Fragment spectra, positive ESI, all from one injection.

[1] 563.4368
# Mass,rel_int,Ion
135.118,5,C10H15+
184.075,5,
247.168,16,
339.251,100,
340.255,28,
561.404,6,
563.429,24,precursor
Best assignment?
Best ion formula, uncertain: C32H60NaO6+. RT 8.5 min.

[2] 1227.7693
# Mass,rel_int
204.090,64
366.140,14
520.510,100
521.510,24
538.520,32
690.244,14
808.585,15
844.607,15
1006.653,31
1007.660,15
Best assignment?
Composition C60H111N2O23+; not identified further. Much of the strong signal is not assigned to this ion. RT 8.9 min.

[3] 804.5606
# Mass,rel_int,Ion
146.984,31,C4H4O4P+
184.075,100,C12H10NO+
603.531,12,
621.483,11,
625.517,34,
626.522,11,
745.476,12,C43H70O8P+ (C3H9N lost)
749.505,28,C43H74O8P+ (C3H5N lost)
750.511,10,
804.549,13,precursor
Which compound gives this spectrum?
Likely the lipid PC 38:7 (C46H78NO8P, [M+H]+). This scan alone may not settle the call. RT 9.0 min.

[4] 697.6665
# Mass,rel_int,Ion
184.075,6,
360.325,100,
361.328,21,
514.459,33,C32H61NNaO2+ (C12H25N lost)
515.461,7,
638.452,28,
639.453,13,
Annotation?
Best ion formula, uncertain: C44H86N2NaO2+. Another ion of the same compound would help confirm this. RT 9.2 min.

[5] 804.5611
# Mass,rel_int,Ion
86.099,9,
146.984,15,C4H4O4P+
184.075,100,
599.500,8,
621.484,26,
622.487,13,
745.473,16,C43H70O8P+ (C3H9N lost)
746.481,13,C42H69NO8P+ (C4H10 lost)
747.480,5,
749.501,5,
Annotation?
Likely the lipid PC 38:7 (C46H78NO8P, [M+H]+). This scan alone may not settle the call. RT 10.7 min.

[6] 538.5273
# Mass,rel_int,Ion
117.957,6,
137.064,5,
181.084,5,
191.064,4,
236.236,17,C16H30N+
252.267,7,C17H34N+
264.270,100,C18H34N+
265.272,16,
282.279,26,C18H36NO+
283.279,7,
What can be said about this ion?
Likely the lipid Cer 34:1;O2 (C34H67NO3, [M+H]+). RT 10.8 min.

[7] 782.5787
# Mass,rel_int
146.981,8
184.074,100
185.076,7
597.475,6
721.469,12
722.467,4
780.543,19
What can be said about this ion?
Best ion formula, uncertain: C44H81NO8P+. RT 11.1 min.

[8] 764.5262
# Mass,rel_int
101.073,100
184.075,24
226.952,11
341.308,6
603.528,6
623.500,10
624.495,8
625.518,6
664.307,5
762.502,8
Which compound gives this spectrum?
Best ion formula, uncertain: C43H75NO8P+. RT 11.3 min.

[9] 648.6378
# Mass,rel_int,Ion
123.044,6,C7H7O2+
219.099,6,
252.268,15,C17H34N+
264.268,100,C18H34N+
265.273,12,
282.279,24,C18H36NO+
423.204,5,
630.608,7,
631.615,6,
645.597,5,
What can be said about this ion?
A weak lead: Cer 42:2;O2, C42H81NO3, [M+H]+. RT 11.6 min.

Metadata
Organism or sample type: Homo sapiens
Instrument: maXis
Clinical group: inflammatory bowel disease
Material: blood serum
Data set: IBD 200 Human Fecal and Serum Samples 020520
